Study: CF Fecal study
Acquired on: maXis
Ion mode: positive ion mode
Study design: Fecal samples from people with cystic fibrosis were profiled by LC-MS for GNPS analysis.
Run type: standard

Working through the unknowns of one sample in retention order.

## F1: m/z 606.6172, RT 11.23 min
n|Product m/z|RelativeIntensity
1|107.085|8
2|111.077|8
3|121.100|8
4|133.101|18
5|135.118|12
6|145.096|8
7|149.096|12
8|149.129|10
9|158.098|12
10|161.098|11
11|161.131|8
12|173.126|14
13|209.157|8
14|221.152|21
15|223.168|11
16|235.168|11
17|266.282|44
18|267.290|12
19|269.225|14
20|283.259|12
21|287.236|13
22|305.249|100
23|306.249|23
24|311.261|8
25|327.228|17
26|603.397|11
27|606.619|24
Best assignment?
Fragments with one fitting formula: 145.096 C6H13N2O2+, 135.118 C10H15+, 133.101 C10H13+, 121.100 C9H13+, 107.085 C8H11+.

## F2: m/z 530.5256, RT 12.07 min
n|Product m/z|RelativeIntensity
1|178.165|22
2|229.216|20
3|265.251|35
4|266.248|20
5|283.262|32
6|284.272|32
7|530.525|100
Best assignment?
Tentative composition C34H69NNaO+. This ion alone may not settle the call.

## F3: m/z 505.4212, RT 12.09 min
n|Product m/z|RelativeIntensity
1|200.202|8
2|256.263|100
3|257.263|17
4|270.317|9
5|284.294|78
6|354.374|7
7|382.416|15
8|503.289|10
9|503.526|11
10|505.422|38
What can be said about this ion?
Formula candidates: C27H57N2O6+ (score 0.11, explains 68%).

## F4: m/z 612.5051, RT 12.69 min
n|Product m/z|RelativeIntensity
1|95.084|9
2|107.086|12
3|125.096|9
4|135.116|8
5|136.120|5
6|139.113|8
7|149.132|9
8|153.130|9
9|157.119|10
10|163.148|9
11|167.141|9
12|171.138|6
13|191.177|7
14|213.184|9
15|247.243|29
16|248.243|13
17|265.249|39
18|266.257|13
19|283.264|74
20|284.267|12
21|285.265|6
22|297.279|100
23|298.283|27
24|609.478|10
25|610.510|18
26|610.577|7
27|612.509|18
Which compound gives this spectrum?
Fragments with one fitting formula: 163.148 C12H19+, 149.132 C11H17+, 107.086 C8H11+.

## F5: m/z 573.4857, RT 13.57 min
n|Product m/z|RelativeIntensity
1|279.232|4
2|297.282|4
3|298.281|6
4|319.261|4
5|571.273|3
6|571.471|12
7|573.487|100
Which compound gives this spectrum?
Tentative composition C35H66NaO4+. This ion alone may not settle the call.

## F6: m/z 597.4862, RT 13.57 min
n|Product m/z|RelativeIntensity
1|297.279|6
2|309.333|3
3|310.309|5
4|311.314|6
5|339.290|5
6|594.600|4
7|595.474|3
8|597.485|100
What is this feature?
Ion formula C37H66NaO4+; adduct and structure open. This ion alone may not settle the call.
